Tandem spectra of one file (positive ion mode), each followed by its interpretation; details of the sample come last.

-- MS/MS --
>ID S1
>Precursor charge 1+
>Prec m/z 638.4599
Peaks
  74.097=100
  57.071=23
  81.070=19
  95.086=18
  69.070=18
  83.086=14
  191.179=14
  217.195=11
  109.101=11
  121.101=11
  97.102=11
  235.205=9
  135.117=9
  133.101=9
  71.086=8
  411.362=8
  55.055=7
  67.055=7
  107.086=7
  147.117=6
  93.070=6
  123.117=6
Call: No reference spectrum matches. No confident formula. Fragments with one fitting formula: 109.101 C8H13+, 107.086 C8H11+, 97.102 C7H13+, 95.086 C7H11+, 93.070 C7H9+, 83.086 C6H11+. It comes off at 675 s.

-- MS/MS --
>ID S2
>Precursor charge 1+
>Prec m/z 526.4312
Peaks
  89.060=100
  74.097=85
  133.086=52
  57.071=15 [C4H9+]
  177.112=11
  95.086=9 [C7H11+]
  327.201=8 [C14H31O8+ (loss of C13H29N)]
  411.360=7
  81.070=6 [C6H9+]
  71.086=5 [C5H11+]
  75.100=5
  109.101=5 [C8H13+]
  97.101=4 [C7H13+]
  134.089=4
  85.101=4
  121.101=4
  90.063=4
  123.116=3
  303.342=3
  149.132=3
  55.055=3
  83.086=3
Call: Best ion formula, uncertain: C27H60NO8+. Likely class: Organooxygen compounds. It comes off at 676 s.

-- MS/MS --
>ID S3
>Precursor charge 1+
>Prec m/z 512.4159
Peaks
  74.097=100
  89.060=70 [C4H9O2+]
  133.086=36
  57.071=13 [C4H9+]
  398.349=13
  81.070=8 [C6H9+]
  177.112=8 [C8H17O4+]
  191.179=5 [C14H23+]
  69.070=5 [C5H9+]
  303.324=5
  327.199=4
  75.100=4
  95.085=4 [C7H11+]
  85.101=4
  135.116=4
  159.117=4
  109.101=4
  90.063=3
  71.086=3
  83.086=3
  399.350=3
  121.101=3
Call: Best ion formula, uncertain: C26H58NO8+. It comes off at 679 s.

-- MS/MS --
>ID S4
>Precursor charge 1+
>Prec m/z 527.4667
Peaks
  81.070=100 [C6H9+]
  69.070=85 [C5H9+]
  83.086=84 [C6H11+]
  95.086=83 [C7H11+]
  97.101=72 [C7H13+]
  237.221=71 [C16H29O+]
  57.071=57 [C4H9+]
  67.055=54 [C5H7+]
  135.117=53
  121.101=53
  109.101=50 [C8H13+]
  74.097=49
  219.211=47 [C16H27+]
  89.060=46
  71.086=45 [C5H11+]
  55.055=37 [C4H7+]
  123.117=35
  149.132=35 [C11H17+]
  107.086=31 [C8H11+]
  163.148=27 [C12H19+]
  111.117=21 [C8H15+]
  93.070=21 [C7H9+]
Call: C32H63O5+; most likely C32H62O5 as [M+H]+. No structure assigned. A better scan would help confirm this. It comes off at 680 s.
Candidates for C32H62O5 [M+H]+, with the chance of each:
  25% 16-(16-hydroxyhexadecanoyloxy)hexadecanoic acid, O=C(O)CCCCCCCCCCCCCCCOC(=O)CCCCCCCCCCCCCCCO
  4% 16-hydroxyhexadecanoyl 16-hydroxyhexadecanoate, O=C(CCCCCCCCCCCCCCCO)OC(=O)CCCCCCCCCCCCCCCO
  71% other

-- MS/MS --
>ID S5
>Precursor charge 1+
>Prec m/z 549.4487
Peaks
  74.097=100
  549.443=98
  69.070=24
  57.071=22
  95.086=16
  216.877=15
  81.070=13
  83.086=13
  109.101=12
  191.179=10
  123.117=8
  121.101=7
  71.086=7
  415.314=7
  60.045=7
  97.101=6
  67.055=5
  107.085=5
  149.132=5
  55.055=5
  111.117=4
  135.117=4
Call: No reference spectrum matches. No confident formula. Fragments with one fitting formula: 109.101 C8H13+, 107.085 C8H11+, 97.101 C7H13+, 95.086 C7H11+, 83.086 C6H11+, 67.055 C5H7+. It comes off at 680 s.

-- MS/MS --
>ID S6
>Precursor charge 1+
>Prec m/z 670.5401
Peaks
  74.097=100 [C4H12N+]
  411.362=15 [C29H47O+]
  57.071=12 [C4H9+]
  173.132=5
  412.365=5
  75.100=4
  314.211=4
  81.070=3
  253.195=2
Call: Best ion formula, uncertain: C40H73NNaO5+. This ion alone may not settle the call. It comes off at 681 s.

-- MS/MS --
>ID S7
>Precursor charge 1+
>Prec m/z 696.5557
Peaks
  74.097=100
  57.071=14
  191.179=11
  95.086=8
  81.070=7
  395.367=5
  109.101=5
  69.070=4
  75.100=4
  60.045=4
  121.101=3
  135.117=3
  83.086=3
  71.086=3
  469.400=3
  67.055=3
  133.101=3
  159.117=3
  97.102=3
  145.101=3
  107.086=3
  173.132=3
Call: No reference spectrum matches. No confident formula. Fragments with one fitting formula: 109.101 C8H13+, 95.086 C7H11+. It comes off at 682 s.

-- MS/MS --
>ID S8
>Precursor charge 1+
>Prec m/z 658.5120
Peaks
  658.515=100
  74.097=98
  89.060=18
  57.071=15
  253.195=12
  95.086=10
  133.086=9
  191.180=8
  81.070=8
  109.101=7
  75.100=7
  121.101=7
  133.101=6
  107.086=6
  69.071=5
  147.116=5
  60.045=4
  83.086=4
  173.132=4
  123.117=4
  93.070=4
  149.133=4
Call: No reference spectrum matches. No confident formula. Fragments with one fitting formula: 109.101 C8H13+, 95.086 C7H11+, 89.060 C4H9O2+. Commonly read as 89.060 (polyethylene glycol unit), though other structures fit. It comes off at 683 s.

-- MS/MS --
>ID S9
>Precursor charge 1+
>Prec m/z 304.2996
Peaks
  304.300=100 [C21H38N+ (precursor)]
  80.050=47 [C5H6N+]
  57.071=9 [C4H9+]
  71.086=4 [C5H11+]
  91.054=4 [C7H7+]
  81.053=3
  85.102=2 [C6H13+]
  81.070=2
  212.236=2
  95.086=1
  129.987=1
  191.177=1
  119.086=1
  75.031=1
  107.049=1
  125.927=1
  74.097=1
Call: [M]+ of C21H38N; a weak lead is Benzododecinium, CCCCCCCCCCCC[N+](C)(C)Cc1ccccc1 or something close to it. It comes off at 683 s.
Candidates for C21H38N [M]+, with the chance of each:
  67% Benzododecinium, CCCCCCCCCCCC[N+](C)(C)Cc1ccccc1
  6% Cetylpyridinium, CCCCCCCCCCCCCCCC[n+]1ccccc1
  27% other

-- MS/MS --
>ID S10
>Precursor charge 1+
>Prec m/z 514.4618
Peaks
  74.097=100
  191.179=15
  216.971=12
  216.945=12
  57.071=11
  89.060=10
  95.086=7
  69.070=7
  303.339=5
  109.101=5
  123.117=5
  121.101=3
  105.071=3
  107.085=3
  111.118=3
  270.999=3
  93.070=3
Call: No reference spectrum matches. No confident formula. Fragments with one fitting formula: 109.101 C8H13+, 95.086 C7H11+, 89.060 C4H9O2+. It comes off at 688 s.

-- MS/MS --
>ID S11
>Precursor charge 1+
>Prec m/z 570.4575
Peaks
  89.060=100 [C4H9O2+]
  133.086=53
  74.097=48
  191.179=19 [C14H23+]
  95.086=16 [C7H11+]
  177.112=14 [C8H17O4+]
  81.070=14 [C6H9+]
  133.101=12
  121.101=12
  57.071=11 [C4H9+]
  109.101=10 [C8H13+]
  69.070=10 [C5H9+]
  147.117=10
  135.117=9
  85.065=8 [C5H9O+]
  107.086=8 [C8H11+]
  149.132=7 [C11H17+]
  123.117=7
  60.045=7
  243.211=6 [C18H27+]
  159.117=6
  173.133=6
Call: Best ion formula, uncertain: C29H64NO9+. A better scan would help confirm this. It comes off at 688 s.

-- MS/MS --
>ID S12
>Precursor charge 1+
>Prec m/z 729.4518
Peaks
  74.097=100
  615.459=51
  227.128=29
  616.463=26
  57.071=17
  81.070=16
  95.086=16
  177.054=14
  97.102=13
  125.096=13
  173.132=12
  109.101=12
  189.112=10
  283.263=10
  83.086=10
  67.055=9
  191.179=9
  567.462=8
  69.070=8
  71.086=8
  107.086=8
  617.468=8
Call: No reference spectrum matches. No confident formula. Fragments with one fitting formula: 125.096 C8H13O+, 109.101 C8H13+, 107.086 C8H11+, 97.102 C7H13+, 95.086 C7H11+, 83.086 C6H11+. It comes off at 688 s.

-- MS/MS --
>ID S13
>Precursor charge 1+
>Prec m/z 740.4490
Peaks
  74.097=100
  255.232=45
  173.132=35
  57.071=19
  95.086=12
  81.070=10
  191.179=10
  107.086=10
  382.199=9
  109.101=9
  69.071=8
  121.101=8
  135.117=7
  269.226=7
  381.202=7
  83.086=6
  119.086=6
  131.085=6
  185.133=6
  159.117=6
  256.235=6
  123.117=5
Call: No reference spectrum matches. No confident formula. Fragments with one fitting formula: 119.086 C9H11+, 109.101 C8H13+, 107.086 C8H11+, 95.086 C7H11+, 83.086 C6H11+. It comes off at 689 s.

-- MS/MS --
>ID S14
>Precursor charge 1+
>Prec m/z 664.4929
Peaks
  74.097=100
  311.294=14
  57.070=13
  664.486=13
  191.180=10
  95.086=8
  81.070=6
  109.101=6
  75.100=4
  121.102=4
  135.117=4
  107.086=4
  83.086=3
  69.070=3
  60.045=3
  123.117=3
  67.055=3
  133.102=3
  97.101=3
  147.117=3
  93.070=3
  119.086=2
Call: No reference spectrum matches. No confident formula. Fragments with one fitting formula: 109.101 C8H13+, 95.086 C7H11+, 81.070 C6H9+. It comes off at 690 s.

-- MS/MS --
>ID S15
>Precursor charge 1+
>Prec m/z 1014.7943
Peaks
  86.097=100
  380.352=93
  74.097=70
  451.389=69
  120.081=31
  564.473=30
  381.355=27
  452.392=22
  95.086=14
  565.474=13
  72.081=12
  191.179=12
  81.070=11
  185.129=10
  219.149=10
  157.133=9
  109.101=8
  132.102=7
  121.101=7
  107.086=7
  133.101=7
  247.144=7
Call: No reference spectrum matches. No confident formula. Fragments with one fitting formula: 157.133 C8H17N2O+, 132.102 C6H14NO2+, 120.081 C8H10N+, 109.101 C8H13+, 107.086 C8H11+, 86.097 C5H12N+, 81.070 C6H9+. Commonly read as 120.081 (phenylalanine immonium), 86.097 (leucine or isoleucine immonium), though other structures fit. It comes off at 691 s.

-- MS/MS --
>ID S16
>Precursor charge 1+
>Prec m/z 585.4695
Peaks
  585.471=100 [C32H66NaO7+ (precursor)]
  74.097=25
  89.060=7
  57.071=6 [C4H9+]
  191.180=6 [C14H23+]
  95.086=6 [C7H11+]
  69.071=5 [C5H9+]
  109.102=5 [C8H13+]
  81.071=4 [C6H9+]
  454.403=4
  65.050=4
  83.086=3 [C6H11+]
  133.086=3
  133.101=3
  121.101=3
  119.086=3 [C9H11+]
  107.086=3 [C8H11+]
  93.070=3 [C7H9+]
  97.101=2 [C7H13+]
  55.055=2 [C4H7+]
  135.117=2
  143.086=2 [C11H11+]
Call: C32H66NaO7+; most likely C32H66O7 as [M+Na]+. No structure assigned. This ion alone may not settle the call. It comes off at 691 s.

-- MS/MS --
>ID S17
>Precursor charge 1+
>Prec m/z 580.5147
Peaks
  74.097=100
  57.071=93 [C4H9+]
  71.086=82 [C5H11+]
  85.102=57 [C6H13+]
  60.045=56
  59.050=33 [C3H7O+]
  69.070=18 [C5H9+]
  191.179=15 [C14H23+]
  109.101=15 [C8H13+]
  95.086=14 [C7H11+]
  81.070=13 [C6H9+]
  89.060=12
  83.086=11 [C6H11+]
  97.102=10 [C7H13+]
  117.091=10 [C6H13O2+]
  99.117=8 [C7H15+]
  135.117=7
  111.117=7 [C8H15+]
  55.055=7 [C4H7+]
  107.086=7 [C8H11+]
  121.101=7
  123.117=6
Call: The ion is C32H70NO7+. Likely class: Organooxygen compounds. A better scan would help confirm this. It comes off at 692 s.

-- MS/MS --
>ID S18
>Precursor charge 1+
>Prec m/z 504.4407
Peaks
  167.070=100 [C9H11O3+]
  74.097=72 [C4H12N+]
  431.351=42 [C28H47O3+ (loss of C4H11N)]
  57.071=30 [C4H9+]
  71.086=20 [C5H11+]
  151.075=20 [C9H11O2+]
  207.101=18 [C12H15O3+]
  432.355=15
  85.102=12 [C6H13+]
  193.086=12 [C11H13O3+]
  168.074=10
  165.055=10 [C9H9O3+]
  95.086=8 [C7H11+]
  81.070=8 [C6H9+]
  221.117=8 [C13H17O3+]
  69.070=7 [C5H9+]
  165.091=7 [C10H13O2+]
  83.086=7 [C6H11+]
  203.106=6 [C13H15O2+]
  179.070=6 [C10H11O3+]
  217.122=6 [C14H17O2+]
  177.091=6 [C11H13O2+]
Call: Best ion formula, uncertain: C32H58NO3+. It comes off at 693 s.

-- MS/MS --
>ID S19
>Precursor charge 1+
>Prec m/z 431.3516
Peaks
  167.070=100 [C9H11O3+]
  151.075=31 [C9H11O2+]
  57.071=29 [C4H9+]
  71.086=23 [C5H11+]
  207.101=14 [C12H15O3+]
  165.055=14 [C9H9O3+]
  193.086=14 [C11H13O3+]
  85.102=12 [C6H13+]
  69.071=12 [C5H9+]
  165.091=11 [C10H13O2+]
  168.074=11
  189.091=9 [C12H13O2+]
  137.060=9 [C8H9O2+]
  81.070=8 [C6H9+]
  431.352=8 [C28H47O3+ (precursor)]
  95.086=8 [C7H11+]
  179.070=8 [C10H11O3+]
  83.086=8 [C6H11+]
  203.107=7 [C13H15O2+]
  221.117=6 [C13H17O3+]
  177.091=6 [C11H13O2+]
  90.977=6
Call: C28H47O3+; most likely C28H46O3 as [M+H]+. No structure assigned. Likely class: Prenol lipids. It comes off at 693 s.
Candidates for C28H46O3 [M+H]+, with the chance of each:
  25% CC(=CCC1=C(O)C(C)=C(C)C(=O)C1=O)CCCC(C)CCCC(C)CCCC(C)C
  19% CC1=C(C)C2=C(CCC(C)(CCCC(C)CCCC(C)CCCC(C)C)O2)C(=O)C1=O
  3% 2-hexadecyl-2,7,8-trimethyl-3,4-dihydrochromene-5,6-dione, CCCCCCCCCCCCCCCCC1(C)CCC2=C(O1)C(C)=C(C)C(=O)C2=O
  53% other

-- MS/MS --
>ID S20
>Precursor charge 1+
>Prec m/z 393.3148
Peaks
  69.070=100 [C5H9+]
  393.315=77 [C28H41O+ (precursor)]
  268.182=46 [C19H24O+•]
  83.086=24 [C6H11+]
  109.101=24 [C8H13+]
  269.188=23
  57.071=18 [C4H9+]
  81.070=14 [C6H9+]
  267.174=12 [C19H23O+ (loss of C9H18)]
  173.096=11 [C12H13O+]
  201.127=10 [C14H17O+ (loss of C14H24)]
  227.143=9 [C16H19O+ (loss of C12H22)]
  123.117=9
  253.159=9 [C18H21O+ (loss of C10H20)]
  297.221=8 [C21H29O+ (loss of C7H12)]
  95.086=8 [C7H11+]
  55.055=7 [C4H7+]
  70.074=6
  67.055=6 [C5H7+]
  125.133=6 [C9H17+]
  323.236=5
  241.159=4 [C17H21O+ (loss of C11H20)]
Call: Tentatively Ergosta-4,6,8(14),22-tetraen-3-one, CC(C)C(C)C=CC(C)C1CCC2=C3C=CC4=CC(=O)CCC4(C)C3CCC21C (C28H40O, [M+H]+). It comes off at 693 s.
Candidates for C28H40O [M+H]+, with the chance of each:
  64% Ergosta-4,6,8(14),22-tetraen-3-one, CC(C)C(C)C=CC(C)C1CCC2=C3C=CC4=CC(=O)CCC4(C)C3CCC21C
  36% other

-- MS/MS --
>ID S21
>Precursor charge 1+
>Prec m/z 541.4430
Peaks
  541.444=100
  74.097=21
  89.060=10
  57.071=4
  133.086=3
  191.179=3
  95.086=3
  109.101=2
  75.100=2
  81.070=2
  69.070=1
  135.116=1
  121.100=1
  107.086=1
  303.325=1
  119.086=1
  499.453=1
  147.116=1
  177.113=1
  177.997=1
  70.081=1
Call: Best ion formula, uncertain: C30H62NaO6+. This ion alone may not settle the call. It comes off at 696 s.

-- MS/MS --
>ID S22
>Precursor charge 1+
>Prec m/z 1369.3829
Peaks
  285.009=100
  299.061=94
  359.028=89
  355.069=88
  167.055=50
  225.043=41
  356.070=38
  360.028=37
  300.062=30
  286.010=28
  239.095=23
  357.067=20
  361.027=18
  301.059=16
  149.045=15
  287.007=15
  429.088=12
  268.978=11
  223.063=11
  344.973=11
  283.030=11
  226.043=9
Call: Reads as siloxane background ion. It comes off at 698 s.

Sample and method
Source given for the study: environmental samples
Acquired on: Q Exactive HF
Preparation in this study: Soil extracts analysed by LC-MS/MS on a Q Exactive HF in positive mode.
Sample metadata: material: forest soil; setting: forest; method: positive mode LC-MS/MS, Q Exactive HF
Dataset: Tuebingen Forest Soil Meta-Metabolome
Keywords: Soil, Meta-Metabolome
